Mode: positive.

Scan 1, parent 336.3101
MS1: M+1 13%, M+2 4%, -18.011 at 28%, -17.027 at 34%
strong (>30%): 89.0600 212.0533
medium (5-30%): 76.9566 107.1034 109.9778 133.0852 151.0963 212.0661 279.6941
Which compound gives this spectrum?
Tentative composition C18H42NO4+. The call may need more than this one scan. Much of the strong signal is not assigned to this ion. Retention time: 28.4 min. Collision energy 30.

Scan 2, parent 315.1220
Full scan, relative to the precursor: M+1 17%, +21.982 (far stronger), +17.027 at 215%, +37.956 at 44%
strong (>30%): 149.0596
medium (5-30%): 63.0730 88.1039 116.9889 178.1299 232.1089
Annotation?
Tentative composition C18H19O5+. Estimated probability 0.65. Retention time: 28.4 min. Collision energy 30.
Peaks:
  m/z 232.1089 C14H16O3+•
  m/z 149.0596 C9H9O2+
Chance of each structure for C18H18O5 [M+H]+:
  Diethylene glycol dibenzoate, O=C(OCCOCCOC(=O)c1ccccc1)c1ccccc1: 11%
  something else: 89%

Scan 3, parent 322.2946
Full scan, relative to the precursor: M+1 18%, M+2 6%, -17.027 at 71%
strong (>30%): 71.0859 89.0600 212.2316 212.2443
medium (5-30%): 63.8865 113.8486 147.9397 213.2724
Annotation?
Low-mass fragments fit 89.0600 C4H9O2+, 71.0859 C5H11+. Retention time: 28.4 min. Collision energy 30.

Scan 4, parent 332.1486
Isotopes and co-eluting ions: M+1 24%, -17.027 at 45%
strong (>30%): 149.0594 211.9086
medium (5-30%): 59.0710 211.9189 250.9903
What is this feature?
Composition C18H22NO5+; not identified further. Retention time: 28.4 min. Collision energy 30.

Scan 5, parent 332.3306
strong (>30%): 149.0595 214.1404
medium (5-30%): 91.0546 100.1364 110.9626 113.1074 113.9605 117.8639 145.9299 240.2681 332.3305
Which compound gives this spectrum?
Tentative composition C23H42N+. Much of the strong signal is not assigned to this ion. The spectrum may be mixed. Retention time: 28.3 min. Collision energy 30.

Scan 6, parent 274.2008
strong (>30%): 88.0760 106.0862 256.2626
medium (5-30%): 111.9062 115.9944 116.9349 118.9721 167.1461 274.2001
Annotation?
Tentative composition C14H28NO4+. The call may need more than this one scan. The spectrum may be mixed. Retention time: 28.4 min. Collision energy 30.

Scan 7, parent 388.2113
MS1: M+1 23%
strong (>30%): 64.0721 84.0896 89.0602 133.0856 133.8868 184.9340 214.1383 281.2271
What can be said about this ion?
Tentative composition C22H30NO5+. Much of the strong signal is not assigned to this ion. Retention time: 28.3 min. Collision energy 30.

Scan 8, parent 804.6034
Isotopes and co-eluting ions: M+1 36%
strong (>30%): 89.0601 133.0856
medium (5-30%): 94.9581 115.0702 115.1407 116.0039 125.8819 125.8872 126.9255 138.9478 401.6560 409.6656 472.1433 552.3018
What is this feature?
Low-mass fragments fit 133.0856 C6H13O3+, 89.0601 C4H9O2+. Retention time: 28.4 min. Collision energy 30.

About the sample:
Mass spectrometer: Thermo Q Exactive HF-X Orbitrap
Run type: pooled QC
Method: reversed phase C30, polarity switching
Sample: sec fraction: QC Pool; sample source: Plasma VLDL Fraction; chromatography: Reversed phase; Thermo Accucore C30 (150 x 2.1 mm, 2.6 µm); material: Blood (plasma)
Data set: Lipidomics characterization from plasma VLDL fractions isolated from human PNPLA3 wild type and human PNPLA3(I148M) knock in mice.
